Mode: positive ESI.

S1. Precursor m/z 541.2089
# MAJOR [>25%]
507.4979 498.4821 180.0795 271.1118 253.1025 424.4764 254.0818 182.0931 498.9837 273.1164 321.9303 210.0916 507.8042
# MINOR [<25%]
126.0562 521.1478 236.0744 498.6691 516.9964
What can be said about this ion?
Best ion formula, uncertain: C30H29N4O6+. This ion alone may not settle the call. Some main peaks are unassigned, so the spectrum may be mixed. Observed at 2.7 min.

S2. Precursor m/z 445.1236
# MAJOR [>25%]
269.0915 [C15H13N2O3+] 226.0860 [C14H12NO2+] 180.0812 [C13H10N+]
# MINOR [<25%]
208.0755 [C14H10NO+] 270.0947 227.0905 181.0846 210.0914 [C14H12NO+] 251.0789 209.0813 269.0391 [C10H9N2O7+] 224.0725 196.0839 211.0971
Identity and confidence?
C21H21N2O9+; most likely C21H20N2O9 as [M+H]+. No structure assigned. Estimated probability 0.73. Observed at 2.8 min.

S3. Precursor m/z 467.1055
# MAJOR [>25%]
291.0750 [C17H11N2O3+] 467.1038 [C21H20N2NaO9+ precursor]
# MINOR [<25%]
192.0835 292.0851 465.0666 465.2682 377.1533 464.2348 308.8647 327.0661 298.0123 195.0755 [C9H11N2O3+] 161.0388 197.0844 273.1227 [C15H17N2O3+] 407.0592 151.0359 [C6H8NaO3+] 331.2155
Identity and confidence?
Best ion formula, uncertain: C21H20N2NaO9+. This ion alone may not settle the call. Estimated probability 0.75. Observed at 2.8 min.

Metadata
Species: Homo sapiens
Acquired on: maXis 4G
Preparation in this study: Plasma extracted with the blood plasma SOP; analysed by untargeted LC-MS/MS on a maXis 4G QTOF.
Clinical group: liver cirrhosis
Material: blood plasma
Project: Nobel twin study blood plasma
